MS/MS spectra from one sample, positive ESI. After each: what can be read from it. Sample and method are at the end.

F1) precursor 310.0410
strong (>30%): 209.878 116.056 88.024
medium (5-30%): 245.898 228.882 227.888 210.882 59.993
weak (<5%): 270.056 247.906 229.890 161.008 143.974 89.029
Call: Reads as inorganic or metal-containing ion. This scan alone may not settle the call. Observed at 3.8 min.

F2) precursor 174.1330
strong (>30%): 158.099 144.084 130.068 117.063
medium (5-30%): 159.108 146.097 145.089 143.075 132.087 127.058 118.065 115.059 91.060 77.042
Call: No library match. No confident formula. Precursor loses C3H9N to 115.059. Observed at 3.8 min.

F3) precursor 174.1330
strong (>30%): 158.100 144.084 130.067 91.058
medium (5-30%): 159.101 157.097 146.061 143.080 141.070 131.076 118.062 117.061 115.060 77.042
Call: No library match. No confident formula. Precursor loses C3H9N to 115.060. Observed at 3.8 min.

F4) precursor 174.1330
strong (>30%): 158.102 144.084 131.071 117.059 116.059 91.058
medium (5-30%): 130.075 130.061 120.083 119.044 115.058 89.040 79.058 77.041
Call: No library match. No confident formula. Observed at 3.9 min.

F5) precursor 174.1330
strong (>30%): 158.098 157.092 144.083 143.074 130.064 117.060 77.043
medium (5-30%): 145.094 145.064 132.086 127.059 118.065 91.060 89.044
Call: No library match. No confident formula. Precursor loses C3H6 to 132.086. Observed at 3.9 min.

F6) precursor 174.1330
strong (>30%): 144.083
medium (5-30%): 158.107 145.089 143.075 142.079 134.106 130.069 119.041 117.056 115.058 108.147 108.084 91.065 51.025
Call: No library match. No confident formula. Observed at 3.9 min.

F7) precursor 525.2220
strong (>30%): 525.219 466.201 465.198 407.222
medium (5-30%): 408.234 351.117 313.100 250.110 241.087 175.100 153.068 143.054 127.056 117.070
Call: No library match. No confident formula. Fragments with one fitting formula: 117.070 C9H9+. Observed at 4.0 min.

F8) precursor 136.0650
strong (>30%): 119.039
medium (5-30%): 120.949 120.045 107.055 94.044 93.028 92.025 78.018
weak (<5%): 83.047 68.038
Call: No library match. No confident formula. Precursor loses NH3 to 119.039. Observed at 4.0 min.

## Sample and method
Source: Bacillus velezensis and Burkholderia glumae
MS platform: Xevo G2 Q-Tof
Preparation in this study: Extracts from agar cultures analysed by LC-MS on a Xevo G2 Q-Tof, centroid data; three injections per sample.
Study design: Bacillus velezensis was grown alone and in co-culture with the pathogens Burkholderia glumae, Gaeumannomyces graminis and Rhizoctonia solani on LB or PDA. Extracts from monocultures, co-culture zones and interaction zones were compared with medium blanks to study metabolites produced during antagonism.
Treatment: co-culture with B. glumae
Setting: co-culture zone, B. velezensis side
Data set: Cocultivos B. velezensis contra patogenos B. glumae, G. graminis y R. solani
Tags: coculture
Repository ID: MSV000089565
